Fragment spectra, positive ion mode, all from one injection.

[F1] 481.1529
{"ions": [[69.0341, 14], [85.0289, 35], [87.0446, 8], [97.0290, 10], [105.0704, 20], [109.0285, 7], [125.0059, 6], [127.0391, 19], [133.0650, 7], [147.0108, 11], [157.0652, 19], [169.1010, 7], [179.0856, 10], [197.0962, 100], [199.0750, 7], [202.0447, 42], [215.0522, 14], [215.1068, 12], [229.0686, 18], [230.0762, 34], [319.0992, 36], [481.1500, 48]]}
Precursor loses C6H10O5 to 319.0992. C17H30NaO14+; most likely C17H30O14 as [M+Na]+. No structure assigned. Another ion of the same compound would help confirm this. (p = 0.79). It comes off at 5.2 min.

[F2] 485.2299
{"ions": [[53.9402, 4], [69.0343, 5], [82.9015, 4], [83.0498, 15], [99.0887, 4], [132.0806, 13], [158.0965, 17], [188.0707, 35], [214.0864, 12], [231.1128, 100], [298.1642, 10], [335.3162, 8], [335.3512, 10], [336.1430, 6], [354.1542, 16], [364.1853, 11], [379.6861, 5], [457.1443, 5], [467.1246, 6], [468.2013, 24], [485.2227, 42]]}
Low-mass fragments fit 158.0965 C11H12N+, 132.0806 C9H10N+, 83.0498 C5H7O+. Formula candidates: C27H37N2O2S2+ (73% of fragment height); C26H33N2O7+ (68% of fragment height). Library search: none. It comes off at 5.2 min.

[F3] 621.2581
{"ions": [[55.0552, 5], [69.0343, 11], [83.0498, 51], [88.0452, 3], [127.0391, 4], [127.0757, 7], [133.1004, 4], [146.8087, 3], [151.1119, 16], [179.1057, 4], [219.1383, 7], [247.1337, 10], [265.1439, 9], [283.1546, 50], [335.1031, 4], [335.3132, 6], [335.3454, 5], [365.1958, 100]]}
Low-mass fragments fit 151.1119 C10H15O+, 83.0498 C5H7O+, 69.0343 C4H5O+. No formula scored well. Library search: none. It comes off at 5.2 min.

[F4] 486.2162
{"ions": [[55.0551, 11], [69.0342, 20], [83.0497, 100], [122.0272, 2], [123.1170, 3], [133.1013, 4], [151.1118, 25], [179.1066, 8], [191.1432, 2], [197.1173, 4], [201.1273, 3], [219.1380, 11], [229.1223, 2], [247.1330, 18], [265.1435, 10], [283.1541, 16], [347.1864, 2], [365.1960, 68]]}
Peaks explained: 365.1960 C20H29O6+, 83.0497 C5H7O+. Ion formula probably C23H36NO8S+. (p = 0.51). It comes off at 5.2 min.

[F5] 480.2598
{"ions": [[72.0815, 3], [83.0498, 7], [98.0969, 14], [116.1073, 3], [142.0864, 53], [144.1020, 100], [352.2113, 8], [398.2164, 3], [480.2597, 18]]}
C25H38NO8+; most likely C25H37NO8 as [M+H]+. No structure assigned. (p = 0.71). It comes off at 5.2 min.

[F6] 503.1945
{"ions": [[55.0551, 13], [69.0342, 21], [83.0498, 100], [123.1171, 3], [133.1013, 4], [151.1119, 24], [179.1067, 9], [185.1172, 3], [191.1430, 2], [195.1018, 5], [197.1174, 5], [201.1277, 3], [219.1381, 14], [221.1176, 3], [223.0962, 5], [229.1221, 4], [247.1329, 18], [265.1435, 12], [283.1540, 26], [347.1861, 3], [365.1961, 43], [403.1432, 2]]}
Low-mass fragments fit 151.1119 C10H15O+, 83.0498 C5H7O+, 69.0342 C4H5O+. Formula candidates: C23H35O10S+ (100% of fragment height); C25H32N2O7P+ (100% of fragment height). Top candidate: [M+H]+ of C23H34O10S. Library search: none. It comes off at 5.3 min.

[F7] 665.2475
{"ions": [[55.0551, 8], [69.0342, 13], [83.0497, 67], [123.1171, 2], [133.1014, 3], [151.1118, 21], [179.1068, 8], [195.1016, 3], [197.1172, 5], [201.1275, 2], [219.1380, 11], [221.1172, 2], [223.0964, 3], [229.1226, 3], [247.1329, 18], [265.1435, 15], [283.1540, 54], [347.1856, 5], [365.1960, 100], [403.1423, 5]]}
Low-mass fragments fit 151.1118 C10H15O+, 83.0497 C5H7O+, 69.0342 C4H5O+. Formula candidates: C32H41O15+ (97% of fragment height); C25H45O20+ (97% of fragment height). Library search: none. It comes off at 5.3 min.

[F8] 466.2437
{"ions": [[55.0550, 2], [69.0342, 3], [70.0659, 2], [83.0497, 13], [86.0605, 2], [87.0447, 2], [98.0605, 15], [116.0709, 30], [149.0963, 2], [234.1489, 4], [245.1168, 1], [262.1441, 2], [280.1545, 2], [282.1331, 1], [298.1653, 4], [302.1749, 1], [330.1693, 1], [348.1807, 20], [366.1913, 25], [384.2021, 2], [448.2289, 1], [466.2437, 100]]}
C24H36NO8+; most likely C24H35NO8 as [M+H]+. No structure assigned. (p = 0.74). It comes off at 5.3 min.

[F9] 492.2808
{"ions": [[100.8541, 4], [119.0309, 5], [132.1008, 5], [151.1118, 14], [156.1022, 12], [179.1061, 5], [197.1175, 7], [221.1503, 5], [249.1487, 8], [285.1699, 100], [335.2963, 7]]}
Low-mass fragments fit 156.1022 C8H14NO2+, 151.1118 C10H15O+. No formula scored well. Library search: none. It comes off at 5.4 min.

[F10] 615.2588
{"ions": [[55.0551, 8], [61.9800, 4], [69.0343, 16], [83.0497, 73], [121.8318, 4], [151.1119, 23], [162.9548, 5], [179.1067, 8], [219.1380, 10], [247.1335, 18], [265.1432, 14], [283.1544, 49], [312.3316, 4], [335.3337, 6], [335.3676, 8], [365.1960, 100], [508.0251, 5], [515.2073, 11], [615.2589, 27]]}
Low-mass fragments fit 151.1119 C10H15O+, 83.0497 C5H7O+, 69.0343 C4H5O+. Formula candidates: C36H39O9+ (78% of fragment height). Top candidate: [M+H]+ of C36H38O9. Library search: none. It comes off at 5.4 min.

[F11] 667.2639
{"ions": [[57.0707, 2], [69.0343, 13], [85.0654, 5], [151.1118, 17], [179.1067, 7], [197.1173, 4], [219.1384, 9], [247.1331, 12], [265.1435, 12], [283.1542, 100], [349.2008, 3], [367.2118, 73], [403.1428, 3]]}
Low-mass fragments fit 85.0654 C5H9O+, 69.0343 C4H5O+. No formula scored well. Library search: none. It comes off at 5.4 min.

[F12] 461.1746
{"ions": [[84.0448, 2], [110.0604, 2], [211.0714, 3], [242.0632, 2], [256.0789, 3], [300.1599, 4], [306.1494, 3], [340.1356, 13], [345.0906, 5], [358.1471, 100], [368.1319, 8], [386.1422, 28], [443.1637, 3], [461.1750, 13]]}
Precursor loses C2H5NO2 to 386.1422. Formula candidates: C23H29N2O6S+ (100% of fragment height). Top candidate: [M+H]+ of C23H28N2O6S. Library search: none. It comes off at 5.4 min.

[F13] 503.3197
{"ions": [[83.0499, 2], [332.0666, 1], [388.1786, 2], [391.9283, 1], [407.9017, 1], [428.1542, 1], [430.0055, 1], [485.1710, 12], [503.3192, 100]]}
Ion formula probably C26H47O9+. This scan alone may not settle the call. It comes off at 5.4 min.

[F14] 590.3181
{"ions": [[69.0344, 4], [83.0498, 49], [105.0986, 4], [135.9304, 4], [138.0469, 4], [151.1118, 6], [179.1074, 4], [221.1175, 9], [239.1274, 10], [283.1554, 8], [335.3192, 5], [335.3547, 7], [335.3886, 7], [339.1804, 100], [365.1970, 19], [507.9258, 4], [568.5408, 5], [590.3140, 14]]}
Low-mass fragments fit 83.0498 C5H7O+. Formula candidates: C28H48NO12+ (80% of fragment height). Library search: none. It comes off at 5.4 min.

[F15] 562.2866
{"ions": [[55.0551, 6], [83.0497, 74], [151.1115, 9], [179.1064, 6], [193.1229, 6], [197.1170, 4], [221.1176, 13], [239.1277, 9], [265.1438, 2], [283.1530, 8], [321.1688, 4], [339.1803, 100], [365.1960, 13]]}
C26H44NO12+; most likely C26H40O12 as [M+NH4]+. No structure assigned. This scan alone may not settle the call. (p = 0.87). It comes off at 5.4 min.

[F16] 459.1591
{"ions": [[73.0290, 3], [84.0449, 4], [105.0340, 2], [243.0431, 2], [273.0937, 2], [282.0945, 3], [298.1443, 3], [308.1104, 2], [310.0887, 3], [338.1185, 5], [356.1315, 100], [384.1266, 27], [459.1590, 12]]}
Precursor loses C2H5NO2 to 384.1266. Ion formula probably C23H27N2O6S+. (p = 0.69). It comes off at 5.5 min.

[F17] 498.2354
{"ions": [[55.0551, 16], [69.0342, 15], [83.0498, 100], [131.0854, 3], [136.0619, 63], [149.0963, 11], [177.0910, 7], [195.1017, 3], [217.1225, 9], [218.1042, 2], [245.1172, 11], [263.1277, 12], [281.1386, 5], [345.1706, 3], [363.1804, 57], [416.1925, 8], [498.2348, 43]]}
Low-mass fragments fit 136.0619 C5H6N5+, 83.0498 C5H7O+, 55.0551 C4H7+. Commonly read as 136.0619 (protonated adenine), though other structures fit. No formula scored well. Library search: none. It comes off at 5.5 min.

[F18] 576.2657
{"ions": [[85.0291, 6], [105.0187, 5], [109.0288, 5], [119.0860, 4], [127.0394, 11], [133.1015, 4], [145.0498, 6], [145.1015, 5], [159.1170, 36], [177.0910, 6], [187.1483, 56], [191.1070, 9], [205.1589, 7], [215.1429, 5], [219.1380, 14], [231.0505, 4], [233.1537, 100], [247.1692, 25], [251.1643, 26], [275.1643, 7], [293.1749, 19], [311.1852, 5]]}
Assigned ions: 251.1643 C15H23O3+, 233.1537 C15H21O2+, 187.1483 C14H19+, 159.1170 C12H15+. C26H42NO13+; most likely C26H38O13 as [M+NH4]+. No structure assigned. (p = 0.70). It comes off at 5.5 min.

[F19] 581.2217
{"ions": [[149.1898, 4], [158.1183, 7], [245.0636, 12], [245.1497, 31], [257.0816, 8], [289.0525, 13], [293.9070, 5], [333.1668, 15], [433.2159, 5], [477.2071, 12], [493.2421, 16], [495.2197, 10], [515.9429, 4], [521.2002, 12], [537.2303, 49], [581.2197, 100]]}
Precursor loses CO2 to 537.2303, C2H4O2 to 521.2002, C3H2O3 to 495.2197. Ion formula probably C26H38NaO13+. (p = 0.59). It comes off at 5.5 min.

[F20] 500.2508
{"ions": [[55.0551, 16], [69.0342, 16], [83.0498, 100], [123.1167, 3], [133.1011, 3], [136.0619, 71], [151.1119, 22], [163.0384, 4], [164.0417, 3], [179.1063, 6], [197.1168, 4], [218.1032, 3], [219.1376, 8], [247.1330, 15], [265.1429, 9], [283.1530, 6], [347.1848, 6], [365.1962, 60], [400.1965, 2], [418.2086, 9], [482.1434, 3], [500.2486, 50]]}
Low-mass fragments fit 151.1119 C10H15O+, 136.0619 C5H6N5+, 83.0498 C5H7O+. Commonly read as 136.0619 (protonated adenine), though other structures fit. No formula scored well. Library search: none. It comes off at 5.6 min.

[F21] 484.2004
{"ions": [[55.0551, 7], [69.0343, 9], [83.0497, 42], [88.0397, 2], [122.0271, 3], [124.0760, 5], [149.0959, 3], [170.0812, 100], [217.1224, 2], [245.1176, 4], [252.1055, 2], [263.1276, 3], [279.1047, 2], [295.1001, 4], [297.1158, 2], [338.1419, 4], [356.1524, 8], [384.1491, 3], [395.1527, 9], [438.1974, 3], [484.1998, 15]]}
Low-mass fragments fit 83.0497 C5H7O+, 69.0343 C4H5O+, 55.0551 C4H7+. Formula candidates: C23H34NO8S+ (97% of fragment height). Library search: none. It comes off at 5.6 min.

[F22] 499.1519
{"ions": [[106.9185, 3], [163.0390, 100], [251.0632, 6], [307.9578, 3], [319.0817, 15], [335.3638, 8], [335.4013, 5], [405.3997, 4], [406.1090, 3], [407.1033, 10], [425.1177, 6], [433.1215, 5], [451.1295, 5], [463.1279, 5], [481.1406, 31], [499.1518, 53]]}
Precursor loses H2O to 481.1406. Formula candidates: C23H28N2NaO7S+ (77% of fragment height). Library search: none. It comes off at 5.6 min.

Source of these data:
Organism or sample type: Ratibida pinnata
Instrument: Orbitrap Fusion
Material: flower
Setting: botanical garden, adult live plants
Data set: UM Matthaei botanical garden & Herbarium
Tags: Plant peptides
MassIVE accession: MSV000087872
